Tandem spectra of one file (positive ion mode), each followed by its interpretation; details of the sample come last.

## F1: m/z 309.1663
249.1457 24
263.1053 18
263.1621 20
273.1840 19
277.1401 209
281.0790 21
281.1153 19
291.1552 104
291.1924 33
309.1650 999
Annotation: Best ion formula, uncertain: C15H26NaO5+. Estimated probability 0.57. Observed at 378 s.
Annotated peaks: 309.1650 precursor; 291.1552 C15H24NaO4+ (loss of H2O); 277.1401 C14H22NaO4+ (loss of CH4O); 249.1457 C13H22NaO3+ (loss of C2H4O2)

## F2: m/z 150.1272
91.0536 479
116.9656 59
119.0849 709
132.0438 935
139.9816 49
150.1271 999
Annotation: Composition C10H16N+; not identified further. Likely class: Benzene and substituted derivatives. Estimated probability 1.00. Observed at 91 s.
Annotated peaks: 150.1271 precursor; 119.0849 C9H11+ (loss of CH5N); 91.0536 C7H7+ (loss of C3H9N)

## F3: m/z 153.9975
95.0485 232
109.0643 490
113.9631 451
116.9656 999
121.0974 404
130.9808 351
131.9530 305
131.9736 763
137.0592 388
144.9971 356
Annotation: Likely inorganic or metal-containing ion. A better scan would help confirm this. Estimated probability 0.78. Observed at 47 s.

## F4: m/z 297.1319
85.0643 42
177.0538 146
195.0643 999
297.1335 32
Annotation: C15H21O6+; most likely C15H20O6 as [M+H]+. No structure assigned. Estimated probability 0.77. Observed at 356 s.
Annotated peaks: 297.1335 precursor; 195.0643 C10H11O4+; 177.0538 C10H9O3+; 85.0643 C5H9O+

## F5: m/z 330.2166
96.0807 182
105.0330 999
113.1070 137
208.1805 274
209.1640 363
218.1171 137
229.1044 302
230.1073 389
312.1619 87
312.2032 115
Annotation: Fragments with one fitting formula: 113.1070 C6H13N2+, 96.0807 C6H10N+. Observed at 336 s.

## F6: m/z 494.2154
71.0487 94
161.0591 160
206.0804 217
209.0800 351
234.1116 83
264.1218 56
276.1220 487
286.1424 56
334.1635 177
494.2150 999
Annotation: Best ion formula, uncertain: C28H32NO7+. Estimated probability 0.77. Observed at 358 s.
Annotated peaks: 494.2150 precursor; 334.1635 C18H24NO5+; 286.1424 C17H20NO3+; 276.1220 C15H18NO4+; 264.1218 C14H18NO4+; 234.1116 C13H16NO3+; 209.0800 C11H13O4+; 206.0804 C11H12NO3+; 161.0591 C10H9O2+; 71.0487 C4H7O+

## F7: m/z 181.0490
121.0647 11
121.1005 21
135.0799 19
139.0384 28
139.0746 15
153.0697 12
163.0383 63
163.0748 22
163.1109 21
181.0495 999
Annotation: C9H9O4+; most likely C9H8O4 as [M+H]+. No structure assigned. Observed at 380 s.

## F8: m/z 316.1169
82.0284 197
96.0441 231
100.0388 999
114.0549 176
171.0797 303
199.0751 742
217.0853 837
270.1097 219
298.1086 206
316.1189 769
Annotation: Fragments with one fitting formula: 100.0388 C4H6NO2+, 96.0441 C5H6NO+, 82.0284 C4H4NO+. Observed at 279 s.

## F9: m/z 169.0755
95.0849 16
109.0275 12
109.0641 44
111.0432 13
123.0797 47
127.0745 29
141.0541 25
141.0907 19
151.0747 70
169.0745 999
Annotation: Fragments with one fitting formula: 95.0849 C7H11+. Observed at 134 s.

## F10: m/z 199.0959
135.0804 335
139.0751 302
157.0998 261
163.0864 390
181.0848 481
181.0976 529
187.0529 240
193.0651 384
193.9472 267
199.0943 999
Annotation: Best ion formula, uncertain: C10H15O4+. Observed at 65 s.

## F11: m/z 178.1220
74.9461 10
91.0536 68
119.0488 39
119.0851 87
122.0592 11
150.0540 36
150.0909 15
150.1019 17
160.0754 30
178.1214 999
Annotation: Best ion formula, uncertain: C11H16NO+. This spectrum alone may not be enough to confirm it. Estimated probability 0.84. Observed at 64 s.
Possible structures for C11H15NO [M+H]+ (probability): CC(=O)NC(C)Cc1ccccc1: 0.07; Mephedrone, CNC(C)C(=O)c1ccc(C)cc1: 0.03; none of these: 0.90
Annotated peaks: 178.1214 precursor; 150.0909 C9H12NO+ (loss of C2H4); 122.0592 C7H8NO+ (loss of C4H8); 119.0851 C9H11+ (loss of C2H5NO); 119.0488 C8H7O+ (loss of C3H9N); 91.0536 C7H7+ (loss of C4H9NO)

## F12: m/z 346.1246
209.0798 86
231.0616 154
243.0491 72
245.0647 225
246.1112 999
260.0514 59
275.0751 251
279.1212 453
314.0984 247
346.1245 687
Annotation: C16H21NNaO6+; most likely C16H21NO6 as [M+Na]+. No structure assigned. Estimated probability 0.87. Observed at 345 s.
Annotated peaks: 346.1245 precursor; 314.0984 C15H17NNaO5+ (loss of CH4O); 279.1212 C15H19O5+ (loss of CH2NNaO); 275.0751 C12H14NNaO5+•; 260.0514 C11H11NNaO5+ (loss of C5H10O); 246.1112 C14H16NO3+; 245.0647 C11H12NNaO4+•; 231.0616 C11H12NaO4+; 209.0798 C11H13O4+

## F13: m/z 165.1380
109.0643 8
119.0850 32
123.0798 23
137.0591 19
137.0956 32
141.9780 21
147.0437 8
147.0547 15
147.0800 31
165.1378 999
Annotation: Fragments with one fitting formula: 119.0850 C9H11+. Observed at 157 s.

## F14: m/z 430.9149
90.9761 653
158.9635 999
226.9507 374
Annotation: Reads as salt cluster ion (C6H6O12Na7+). Estimated probability 0.84. Observed at 35 s.

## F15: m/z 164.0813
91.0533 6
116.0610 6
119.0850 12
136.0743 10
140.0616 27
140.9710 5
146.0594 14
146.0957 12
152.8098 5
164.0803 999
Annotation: Fragments with one fitting formula: 119.0850 C9H11+. Observed at 50 s.

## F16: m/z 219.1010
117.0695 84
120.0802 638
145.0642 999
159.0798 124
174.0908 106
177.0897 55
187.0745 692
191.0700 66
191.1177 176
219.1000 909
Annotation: Losses from the precursor: CH4O to 187.0745, C2H4O2 to 159.0798. Fragments with one fitting formula: 117.0695 C9H9+. Observed at 177 s.

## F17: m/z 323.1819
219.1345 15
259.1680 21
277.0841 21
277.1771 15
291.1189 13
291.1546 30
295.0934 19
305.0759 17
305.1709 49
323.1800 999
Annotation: Best ion formula, uncertain: C16H28NaO5+. Estimated probability 0.57. Observed at 379 s.
Annotated peaks: 323.1800 precursor; 305.1709 C16H26NaO4+ (loss of H2O); 291.1546 C15H24NaO4+ (loss of CH4O); 277.1771 C15H26NaO3+ (loss of CH2O2); 219.1345 C12H20NaO2+

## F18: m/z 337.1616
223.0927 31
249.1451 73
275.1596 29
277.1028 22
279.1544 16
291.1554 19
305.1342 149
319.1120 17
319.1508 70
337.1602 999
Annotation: C16H26NaO6+; most likely C16H26O6 as [M+Na]+. No structure assigned. A better scan would help confirm this. Estimated probability 0.83. Observed at 304 s.
Annotated peaks: 337.1602 precursor; 319.1508 C16H24NaO5+ (loss of H2O); 305.1342 C15H22NaO5+ (loss of CH4O); 291.1554 C15H24NaO4+ (loss of CH2O2); 279.1544 C14H24NaO4+ (loss of C2H2O2); 277.1028 C13H18NaO5+ (loss of C3H8O); 275.1596 C15H24NaO3+ (loss of CH2O3); 249.1451 C13H22NaO3+ (loss of C3H4O3); 223.0927 C10H16NaO4+

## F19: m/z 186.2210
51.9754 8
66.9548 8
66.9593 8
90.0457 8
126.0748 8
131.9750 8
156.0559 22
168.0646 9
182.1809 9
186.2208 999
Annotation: Best ion formula, uncertain: C12H28N+. Observed at 68 s.

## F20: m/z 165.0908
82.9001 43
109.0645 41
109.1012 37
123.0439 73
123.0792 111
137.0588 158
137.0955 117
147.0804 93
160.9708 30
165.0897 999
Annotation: C10H13O2+; most likely C10H12O2 as [M+H]+. No structure assigned. Estimated probability 0.79. Observed at 25 s.
Annotated peaks: 165.0897 precursor; 147.0804 C10H11O+ (loss of H2O); 137.0955 C9H13O+ (loss of CO); 137.0588 C8H9O2+ (loss of C2H4); 123.0792 C8H11O+ (loss of C2H2O); 123.0439 C7H7O2+ (loss of C3H6); 109.1012 C8H13+ (loss of C2O2); 109.0645 C7H9O+ (loss of C3H4O)

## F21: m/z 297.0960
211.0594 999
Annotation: Best ion formula, uncertain: C14H17O7+. Estimated probability 0.67. Observed at 283 s.
Annotated peaks: 211.0594 C10H11O5+ (loss of C4H6O2)

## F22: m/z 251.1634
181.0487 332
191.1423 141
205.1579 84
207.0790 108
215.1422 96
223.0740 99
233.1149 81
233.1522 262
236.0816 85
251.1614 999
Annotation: Losses from the precursor: H2O to 233.1522, 2 H2O to 215.1422, CH2O2 to 205.1579, C2H4O2 to 191.1423. Observed at 384 s.

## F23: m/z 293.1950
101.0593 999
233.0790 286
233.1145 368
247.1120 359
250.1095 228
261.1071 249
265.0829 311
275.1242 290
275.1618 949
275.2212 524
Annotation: Best ion formula, uncertain: C14H29O6+. Observed at 336 s.

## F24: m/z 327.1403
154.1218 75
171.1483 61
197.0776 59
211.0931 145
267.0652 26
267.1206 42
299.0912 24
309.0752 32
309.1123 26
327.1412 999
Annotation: Best ion formula, uncertain: C14H24NaO7+. This ion alone may not settle the call. Observed at 328 s.

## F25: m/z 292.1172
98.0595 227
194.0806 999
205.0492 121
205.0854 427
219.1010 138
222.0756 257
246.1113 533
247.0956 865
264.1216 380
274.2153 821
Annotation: C15H18NO5+; most likely C15H17NO5 as [M+H]+. No structure assigned. Estimated probability 0.87. Observed at 364 s.
Annotated peaks: 264.1216 C14H18NO4+ (loss of CO); 247.0956 C14H15O4+ (loss of CH3NO); 246.1113 C14H16NO3+ (loss of CH2O2); 222.0756 C11H12NO4+ (loss of C4H6O); 219.1010 C13H15O3+ (loss of C2H3NO2); 205.0854 C12H13O3+ (loss of C3H5NO2); 205.0492 C11H9O4+ (loss of C4H9NO); 194.0806 C10H12NO3+ (loss of C5H6O2); 98.0595 C5H8NO+

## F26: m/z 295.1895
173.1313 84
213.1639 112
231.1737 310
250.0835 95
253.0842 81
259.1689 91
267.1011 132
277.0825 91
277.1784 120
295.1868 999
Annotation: Losses from the precursor: H2O to 277.1784, 2 H2O to 259.1689, CH2O2 + H2O to 231.1737. Fragments with one fitting formula: 173.1313 C13H17+. Observed at 381 s.

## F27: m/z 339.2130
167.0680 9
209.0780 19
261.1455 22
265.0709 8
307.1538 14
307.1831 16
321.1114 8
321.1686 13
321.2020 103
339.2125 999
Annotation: Losses from the precursor: H2O to 321.2020. Observed at 381 s.

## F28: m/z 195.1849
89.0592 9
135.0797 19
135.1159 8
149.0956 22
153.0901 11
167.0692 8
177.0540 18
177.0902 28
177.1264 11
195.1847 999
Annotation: Fragments with one fitting formula: 135.1159 C10H15+. Observed at 268 s.

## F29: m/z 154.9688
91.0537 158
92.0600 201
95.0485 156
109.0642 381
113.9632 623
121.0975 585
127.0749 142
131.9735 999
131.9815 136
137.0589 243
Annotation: Likely inorganic or metal-containing ion. Estimated probability 0.80. Observed at 69 s.

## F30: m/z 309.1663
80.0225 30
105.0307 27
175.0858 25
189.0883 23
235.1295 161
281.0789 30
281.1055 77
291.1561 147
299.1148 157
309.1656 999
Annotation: Losses from the precursor: H2O to 291.1561. Observed at 340 s.

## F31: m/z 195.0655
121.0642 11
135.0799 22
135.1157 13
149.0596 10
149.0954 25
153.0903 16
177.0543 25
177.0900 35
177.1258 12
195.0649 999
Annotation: Losses from the precursor: H2O to 177.0543, CH2O2 to 149.0596, C2H2O3 to 121.0642. Fragments with one fitting formula: 135.0799 C9H11O+, 121.0642 C8H9O+. Observed at 270 s.

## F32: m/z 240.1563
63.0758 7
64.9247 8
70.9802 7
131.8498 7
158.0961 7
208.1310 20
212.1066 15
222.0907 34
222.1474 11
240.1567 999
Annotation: Losses from the precursor: CH4O to 208.1310. Observed at 309 s.

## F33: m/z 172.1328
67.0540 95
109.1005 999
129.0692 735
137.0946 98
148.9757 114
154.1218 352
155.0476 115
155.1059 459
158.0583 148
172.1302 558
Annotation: Composition C9H18NO2+; not identified further. A better scan would help confirm this. Estimated probability 0.98. Observed at 309 s.
Annotated peaks: 155.1059 C9H15O2+ (loss of NH3); 154.1218 C9H16NO+ (loss of H2O); 137.0946 C9H13O+ (loss of H2O + NH3); 109.1005 C8H13+ (loss of CH5NO2); 67.0540 C5H7+

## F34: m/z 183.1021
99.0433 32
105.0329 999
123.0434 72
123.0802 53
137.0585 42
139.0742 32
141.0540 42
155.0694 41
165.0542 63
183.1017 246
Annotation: Fragments with one fitting formula: 123.0802 C8H11O+, 123.0434 C7H7O2+. Observed at 6 s.

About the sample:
Source given for the study: environmental samples
Mass spectrometer: LTQ Orbitrap Elite
Sample: setting: coastal air; site: Border Field; method: LC-MS/MS positive mode, LTQ Orbitrap Elite; latitude and longitude as deposited: 32.54 N, 117.12 W; material: aerosol
Title: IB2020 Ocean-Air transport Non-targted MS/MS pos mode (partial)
